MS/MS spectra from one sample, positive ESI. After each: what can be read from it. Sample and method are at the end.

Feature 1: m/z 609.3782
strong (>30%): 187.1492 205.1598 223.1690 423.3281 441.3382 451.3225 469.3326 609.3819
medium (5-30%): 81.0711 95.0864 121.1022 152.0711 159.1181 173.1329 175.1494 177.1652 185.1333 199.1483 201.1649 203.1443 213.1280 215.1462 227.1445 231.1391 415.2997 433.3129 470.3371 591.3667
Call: Small ions: 173.1329 C13H17+, 159.1181 C12H15+, 121.1022 C9H13+, 95.0864 C7H11+. RT = 6.3 min

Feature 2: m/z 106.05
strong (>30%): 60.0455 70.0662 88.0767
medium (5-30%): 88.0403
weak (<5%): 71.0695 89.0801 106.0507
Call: Small ions: 88.0403 C3H6NO2+. RT = 9.7 min

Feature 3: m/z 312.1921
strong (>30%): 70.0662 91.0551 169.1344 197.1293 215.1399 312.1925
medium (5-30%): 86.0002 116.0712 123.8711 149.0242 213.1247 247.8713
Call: Small ions: 169.1344 C9H17N2O+, 116.0712 C5H10NO2+, 91.0551 C7H7+, 70.0662 C4H8N+. Possible markers: 91.0551 (benzyl or tropylium), 70.0662 (proline immonium). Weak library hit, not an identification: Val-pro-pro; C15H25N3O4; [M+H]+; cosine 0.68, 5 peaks. RT = 7.9 min

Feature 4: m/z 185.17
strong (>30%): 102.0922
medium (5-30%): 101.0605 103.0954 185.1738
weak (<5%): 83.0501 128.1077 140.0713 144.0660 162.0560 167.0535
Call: Not annotated. RT = 5.2 min

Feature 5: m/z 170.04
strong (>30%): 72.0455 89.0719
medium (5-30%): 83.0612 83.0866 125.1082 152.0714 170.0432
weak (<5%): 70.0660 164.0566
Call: Small ions: 83.0612 C4H7N2+. RT = 9.7 min

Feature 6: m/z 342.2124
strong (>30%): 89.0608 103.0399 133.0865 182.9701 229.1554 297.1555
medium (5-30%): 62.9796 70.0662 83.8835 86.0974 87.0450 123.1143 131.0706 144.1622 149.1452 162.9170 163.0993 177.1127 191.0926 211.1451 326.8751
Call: Small ions: 133.0865 C6H13O3+, 103.0399 C4H7O3+, 89.0608 C4H9O2+, 87.0450 C4H7O2+, 86.0974 C5H12N+, 70.0662 C4H8N+. Possible markers: 133.0865 (polyethylene glycol unit), 89.0608 (polyethylene glycol unit). RT = 3.7 min

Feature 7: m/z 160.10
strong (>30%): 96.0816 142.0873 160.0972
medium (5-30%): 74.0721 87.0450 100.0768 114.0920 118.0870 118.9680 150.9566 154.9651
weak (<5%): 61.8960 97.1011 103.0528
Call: Small ions: 97.1011 C7H13+. RT = 9.5 min

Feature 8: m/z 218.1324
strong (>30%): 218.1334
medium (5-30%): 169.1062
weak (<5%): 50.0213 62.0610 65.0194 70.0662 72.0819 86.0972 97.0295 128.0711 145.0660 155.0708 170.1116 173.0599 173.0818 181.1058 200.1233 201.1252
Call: Small ions: 86.0972 C5H12N+, 70.0662 C4H8N+, 62.0610 C2H8NO+. Possible markers: 86.0972 (leucine or isoleucine immonium), 70.0662 (proline immonium). RT = 5.7 min

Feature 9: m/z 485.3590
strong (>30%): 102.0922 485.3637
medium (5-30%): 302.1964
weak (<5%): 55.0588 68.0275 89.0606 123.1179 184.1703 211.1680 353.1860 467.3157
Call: Small ions: 102.0922 C5H12NO+. RT = 5.2 min

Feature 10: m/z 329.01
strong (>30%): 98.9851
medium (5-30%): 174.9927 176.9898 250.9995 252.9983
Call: No annotation. RT = 1.0 min

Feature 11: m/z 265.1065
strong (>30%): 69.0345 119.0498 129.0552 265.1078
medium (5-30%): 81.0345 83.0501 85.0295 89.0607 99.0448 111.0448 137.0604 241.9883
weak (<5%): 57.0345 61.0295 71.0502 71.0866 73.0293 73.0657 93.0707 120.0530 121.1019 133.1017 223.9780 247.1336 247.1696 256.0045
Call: Small ions: 129.0552 C6H9O3+, 111.0448 C6H7O2+, 99.0448 C5H7O2+, 89.0607 C4H9O2+, 85.0295 C4H5O2+, 83.0501 C5H7O+, 81.0345 C5H5O+, 69.0345 C4H5O+. RT = 1.4 min

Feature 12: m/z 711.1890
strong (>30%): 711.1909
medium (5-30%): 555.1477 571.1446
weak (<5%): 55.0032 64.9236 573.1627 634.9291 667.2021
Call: Unassigned. RT = 6.8 min

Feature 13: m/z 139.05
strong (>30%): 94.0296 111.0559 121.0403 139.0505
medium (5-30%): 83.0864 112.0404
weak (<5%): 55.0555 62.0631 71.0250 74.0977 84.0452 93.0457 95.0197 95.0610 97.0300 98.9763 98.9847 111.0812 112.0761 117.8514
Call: Small ions: 112.0404 C5H6NO2+, 111.0559 C5H7N2O+, 95.0610 C5H7N2+, 94.0296 C5H4NO+. RT = 4.1 min

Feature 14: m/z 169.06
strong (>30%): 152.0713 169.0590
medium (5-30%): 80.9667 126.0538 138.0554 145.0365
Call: Small ions: 138.0554 C7H8NO2+. RT = 9.8 min

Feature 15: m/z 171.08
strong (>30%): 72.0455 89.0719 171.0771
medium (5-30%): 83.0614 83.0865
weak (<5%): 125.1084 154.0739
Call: Small ions: 83.0865 C6H11+. RT = 9.7 min

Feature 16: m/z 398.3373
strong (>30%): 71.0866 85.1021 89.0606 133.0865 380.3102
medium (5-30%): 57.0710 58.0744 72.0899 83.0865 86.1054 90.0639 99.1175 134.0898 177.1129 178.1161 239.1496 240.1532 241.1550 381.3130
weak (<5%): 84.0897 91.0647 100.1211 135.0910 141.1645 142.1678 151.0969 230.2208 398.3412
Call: Small ions: 133.0865 C6H13O3+, 99.1175 C7H15+, 89.0606 C4H9O2+, 85.1021 C6H13+, 83.0865 C6H11+, 71.0866 C5H11+. Possible markers: 133.0865 (polyethylene glycol unit), 89.0606 (polyethylene glycol unit). RT = 1.3 min

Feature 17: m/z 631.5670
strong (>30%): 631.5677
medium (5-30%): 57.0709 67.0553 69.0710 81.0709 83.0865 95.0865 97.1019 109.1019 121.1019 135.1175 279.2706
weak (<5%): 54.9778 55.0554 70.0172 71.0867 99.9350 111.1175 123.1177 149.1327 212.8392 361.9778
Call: Small ions: 149.1327 C11H17+, 135.1175 C10H15+, 123.1177 C9H15+, 121.1019 C9H13+, 111.1175 C8H15+, 109.1019 C8H13+, 97.1019 C7H13+, 95.0865 C7H11+, 83.0865 C6H11+, 81.0709 C6H9+. RT = 1.2 min

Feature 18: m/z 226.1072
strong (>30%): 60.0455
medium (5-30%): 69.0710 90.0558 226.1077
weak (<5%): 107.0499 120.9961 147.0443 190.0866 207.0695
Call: Small ions: 90.0558 C3H8NO2+, 69.0710 C5H9+. RT = 7.1 min

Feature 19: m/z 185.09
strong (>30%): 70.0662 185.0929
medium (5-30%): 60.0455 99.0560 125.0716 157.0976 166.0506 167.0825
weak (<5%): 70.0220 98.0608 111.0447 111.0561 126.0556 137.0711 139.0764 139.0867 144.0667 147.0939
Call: Small ions: 111.0561 C5H7N2O+, 70.0662 C4H8N+. Possible markers: 70.0662 (proline immonium). RT = 2.6 min

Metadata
Source: Mesorhizobium_sp
Instrument: Q Exactive
Preparation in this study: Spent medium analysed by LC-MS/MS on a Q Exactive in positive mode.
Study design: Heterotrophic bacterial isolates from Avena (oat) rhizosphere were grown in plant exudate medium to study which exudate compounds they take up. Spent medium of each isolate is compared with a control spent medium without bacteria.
Method: Q Exactive, positive mode, LC-MS/MS
Strain: URHA0056
Treatment: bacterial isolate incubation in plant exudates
Material: spent medium
Project: Avena isolates exudates uptake
